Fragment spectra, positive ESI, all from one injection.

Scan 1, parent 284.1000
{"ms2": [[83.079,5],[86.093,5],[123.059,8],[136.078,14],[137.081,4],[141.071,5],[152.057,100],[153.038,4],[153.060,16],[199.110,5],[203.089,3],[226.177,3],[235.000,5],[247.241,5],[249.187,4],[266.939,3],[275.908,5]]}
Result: Likely formula C10H13N5O5 ([M+H]+, ion C10H14N5O5+). This scan alone may not settle the call. Confidence 0.91. Eluted at 0.6 min.
Possible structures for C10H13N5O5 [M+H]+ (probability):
  9% Guanosine, Nc1nc2c(ncn2C2OC(CO)C(O)C2O)c(=O)[nH]1
  3% Nc1[nH]c(=O)nc2c1ncn2C1(O)C(O)COC1CO
  88% something else

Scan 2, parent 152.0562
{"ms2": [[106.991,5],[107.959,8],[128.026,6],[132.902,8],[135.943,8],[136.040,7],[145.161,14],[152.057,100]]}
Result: Ion formula probably C5H6N5O+. This scan alone may not settle the call. Eluted at 0.7 min.

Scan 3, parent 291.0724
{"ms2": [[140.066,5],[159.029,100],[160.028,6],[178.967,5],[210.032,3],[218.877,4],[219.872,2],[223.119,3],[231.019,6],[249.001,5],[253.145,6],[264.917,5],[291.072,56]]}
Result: Likely Inosine, O=c1nc[nH]c2c1ncn2C1OC(CO)C(O)C1O (C10H12N4O5, [M+Na]+). This ion alone may not settle the call. Confidence 0.83. Eluted at 1.1 min.

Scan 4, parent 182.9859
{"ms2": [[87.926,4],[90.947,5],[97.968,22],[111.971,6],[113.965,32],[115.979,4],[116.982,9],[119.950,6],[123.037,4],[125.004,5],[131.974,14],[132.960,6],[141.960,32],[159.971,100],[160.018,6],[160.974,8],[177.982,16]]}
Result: Likely inorganic or metal-containing ion. Confidence 0.80. Eluted at 1.0 min.

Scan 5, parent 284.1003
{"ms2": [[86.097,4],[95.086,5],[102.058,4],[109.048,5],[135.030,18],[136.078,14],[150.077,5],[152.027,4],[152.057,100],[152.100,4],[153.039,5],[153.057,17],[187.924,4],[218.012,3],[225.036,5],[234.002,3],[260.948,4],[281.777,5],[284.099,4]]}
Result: Likely formula C10H13N5O5 ([M+H]+, ion C10H14N5O5+). This scan alone may not settle the call. Confidence 0.80. Eluted at 0.6 min.
Assigned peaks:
  284.099 precursor
  152.057 C5H6N5O+
  95.086 C7H11+

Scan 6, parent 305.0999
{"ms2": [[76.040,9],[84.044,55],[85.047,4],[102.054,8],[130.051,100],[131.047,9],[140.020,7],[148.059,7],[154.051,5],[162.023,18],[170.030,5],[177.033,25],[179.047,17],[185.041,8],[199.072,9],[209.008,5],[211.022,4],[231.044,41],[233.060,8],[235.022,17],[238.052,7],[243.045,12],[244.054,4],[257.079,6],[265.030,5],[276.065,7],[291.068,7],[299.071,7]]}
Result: Likely formula C11H16N2O8 ([M+H]+, ion C11H17N2O8+). Confidence 0.88. Eluted at 0.7 min.
Possible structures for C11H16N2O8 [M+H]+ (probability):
  13% spaglumic acid, CC(=O)NC(CC(=O)O)C(=O)NC(CCC(=O)O)C(=O)O
  8% CC(=O)NC(CC(=O)NC(CCC(=O)O)C(=O)O)C(=O)O
  79% something else
Assigned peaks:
  257.079 C10H13N2O6+ (CH4O2 lost)
  235.022 C6H7N2O8+ (C5H10 lost)
  211.022 C4H7N2O8+ (C7H10 lost)
  209.008 C9H5O6+ (C2H12N2O2 lost)
  199.072 C8H11N2O4+
  185.041 C3H9N2O7+
  179.047 C8H7N2O3+
  170.030 C3H8NO7+
  154.051 C7H8NO3+
  140.020 C2H6NO6+
  130.051 C5H8NO3+
  84.044 C4H6NO+
  76.040 C2H6NO2+

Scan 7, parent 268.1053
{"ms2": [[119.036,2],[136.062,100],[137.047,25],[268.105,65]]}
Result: Likely Adenosine, Nc1ncnc2c1ncn2C1OC(CO)C(O)C1O (C10H13N5O4, [M+H]+). Confidence 0.84. Eluted at 0.9 min.
Possible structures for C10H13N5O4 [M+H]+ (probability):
  84% Adenosine, Nc1ncnc2c1ncn2C1OC(CO)C(O)C1O
  16% something else
Assigned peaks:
  268.105 precursor
  137.047 C5H5N4O+
  136.062 C5H6N5+ protonated adenine

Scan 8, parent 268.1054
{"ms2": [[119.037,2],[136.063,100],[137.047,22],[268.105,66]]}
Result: Likely Adenosine, Nc1ncnc2c1ncn2C1OC(CO)C(O)C1O (C10H13N5O4, [M+H]+). Likely class: Purine nucleosides. Confidence 0.84. Eluted at 0.9 min.
Possible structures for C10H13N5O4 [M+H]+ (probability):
  84% Adenosine, Nc1ncnc2c1ncn2C1OC(CO)C(O)C1O
  16% something else
Assigned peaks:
  268.105 precursor
  137.047 C5H5N4O+
  136.063 C5H6N5+ protonated adenine

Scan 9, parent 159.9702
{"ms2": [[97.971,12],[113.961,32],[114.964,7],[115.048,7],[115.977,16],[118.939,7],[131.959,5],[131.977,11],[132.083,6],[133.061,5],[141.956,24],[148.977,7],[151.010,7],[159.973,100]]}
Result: Likely inorganic or metal-containing ion. Confidence 0.80. Eluted at 0.9 min.

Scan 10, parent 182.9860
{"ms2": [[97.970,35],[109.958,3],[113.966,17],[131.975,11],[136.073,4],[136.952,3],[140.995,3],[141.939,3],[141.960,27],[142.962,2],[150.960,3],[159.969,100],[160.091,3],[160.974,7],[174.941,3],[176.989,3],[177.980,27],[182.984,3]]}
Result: Likely inorganic or metal-containing ion. Confidence 0.80. Eluted at 0.9 min.

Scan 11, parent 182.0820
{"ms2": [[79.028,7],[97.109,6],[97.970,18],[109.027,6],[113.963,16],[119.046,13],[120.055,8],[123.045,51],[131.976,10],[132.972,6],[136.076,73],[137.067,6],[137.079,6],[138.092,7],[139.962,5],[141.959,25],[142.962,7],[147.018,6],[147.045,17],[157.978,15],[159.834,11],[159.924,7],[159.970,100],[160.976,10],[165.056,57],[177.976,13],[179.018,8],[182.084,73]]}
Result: Neutral losses: NH3 to 165.056, H2O + NH3 to 147.045, CH2O2 to 136.076. Small ions: 123.045 C7H7O2+. Eluted at 0.5 min.

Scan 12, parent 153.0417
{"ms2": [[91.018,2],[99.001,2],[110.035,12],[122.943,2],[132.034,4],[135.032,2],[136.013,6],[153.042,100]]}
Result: [M+H]+ of C5H4N4O2; best candidate, uncertain: Oxypurinol, O=c1nc2[nH][nH]cc-2c(=O)[nH]1. Confidence 0.61. Eluted at 0.5 min.
Possible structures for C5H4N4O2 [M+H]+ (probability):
  61% Oxypurinol, O=c1nc2[nH][nH]cc-2c(=O)[nH]1
  39% something else
Assigned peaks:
  153.042 precursor
  135.032 C5H3N4O+ (H2O lost)
  110.035 C4H4N3O+ (HNCO lost)
  91.018 C4HN3+•

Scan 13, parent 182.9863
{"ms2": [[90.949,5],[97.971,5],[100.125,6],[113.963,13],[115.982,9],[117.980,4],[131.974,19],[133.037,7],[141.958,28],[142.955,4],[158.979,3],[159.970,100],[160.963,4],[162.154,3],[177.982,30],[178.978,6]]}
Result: Likely inorganic or metal-containing ion. Confidence 0.80. Eluted at 1.0 min.

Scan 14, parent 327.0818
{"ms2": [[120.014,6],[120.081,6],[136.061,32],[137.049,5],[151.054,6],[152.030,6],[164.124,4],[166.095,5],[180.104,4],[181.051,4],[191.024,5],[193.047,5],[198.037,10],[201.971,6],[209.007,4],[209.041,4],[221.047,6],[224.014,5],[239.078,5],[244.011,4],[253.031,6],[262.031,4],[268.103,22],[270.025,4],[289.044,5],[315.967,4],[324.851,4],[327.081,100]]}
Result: Ion formula probably C11H16N2NaO8+. This ion alone may not settle the call. Eluted at 0.7 min.

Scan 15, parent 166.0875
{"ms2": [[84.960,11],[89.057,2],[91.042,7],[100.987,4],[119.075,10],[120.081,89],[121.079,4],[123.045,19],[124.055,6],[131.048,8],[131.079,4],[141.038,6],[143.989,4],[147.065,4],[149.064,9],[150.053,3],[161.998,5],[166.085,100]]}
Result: Candidate ion formulas, none certain: C9H12NO2+, score 0.81. Top candidate: [M+H]+ of C9H11NO2. If C9H12NO2+: main product ions: 123.045 C7H7O2+, 120.081 C8H10N+. Eluted at 0.5 min.

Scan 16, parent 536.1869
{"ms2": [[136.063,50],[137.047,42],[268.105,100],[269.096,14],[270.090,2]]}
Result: Candidate ion formulas, none certain: C17H35N3O14P+, score 0.14. Eluted at 0.9 min.

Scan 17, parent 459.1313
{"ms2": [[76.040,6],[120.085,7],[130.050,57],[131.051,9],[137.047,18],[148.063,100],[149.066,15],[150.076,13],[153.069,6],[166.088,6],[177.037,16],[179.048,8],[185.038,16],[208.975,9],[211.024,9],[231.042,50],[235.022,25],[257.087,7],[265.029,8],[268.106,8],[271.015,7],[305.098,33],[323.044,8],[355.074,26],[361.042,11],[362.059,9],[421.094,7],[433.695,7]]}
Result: Likely metal adduct ion. Confidence 0.52. Eluted at 0.7 min.

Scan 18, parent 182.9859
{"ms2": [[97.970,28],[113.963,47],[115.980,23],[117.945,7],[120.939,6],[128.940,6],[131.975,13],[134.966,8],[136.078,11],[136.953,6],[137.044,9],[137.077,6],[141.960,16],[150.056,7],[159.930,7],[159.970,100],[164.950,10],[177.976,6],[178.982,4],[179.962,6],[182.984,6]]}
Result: Likely inorganic or metal-containing ion. Confidence 0.80. Eluted at 1.1 min.

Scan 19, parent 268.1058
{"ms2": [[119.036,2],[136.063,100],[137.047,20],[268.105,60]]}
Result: Likely Adenosine, Nc1ncnc2c1ncn2C1OC(CO)C(O)C1O (C10H13N5O4, [M+H]+). Likely class: Purine nucleosides. Confidence 0.84. Eluted at 0.9 min.
Possible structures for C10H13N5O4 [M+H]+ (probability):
  84% Adenosine, Nc1ncnc2c1ncn2C1OC(CO)C(O)C1O
  16% something else
Assigned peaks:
  268.105 precursor
  137.047 C5H5N4O+
  136.063 C5H6N5+ protonated adenine

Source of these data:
Organism or sample type: Mus musculus
MS platform: maXis
Study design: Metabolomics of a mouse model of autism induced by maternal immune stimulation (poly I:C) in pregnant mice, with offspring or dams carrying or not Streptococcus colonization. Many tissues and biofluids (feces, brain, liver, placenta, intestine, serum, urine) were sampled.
Sample metadata: treatment: poly I:C, no Streptococcus; material: brain
Dataset: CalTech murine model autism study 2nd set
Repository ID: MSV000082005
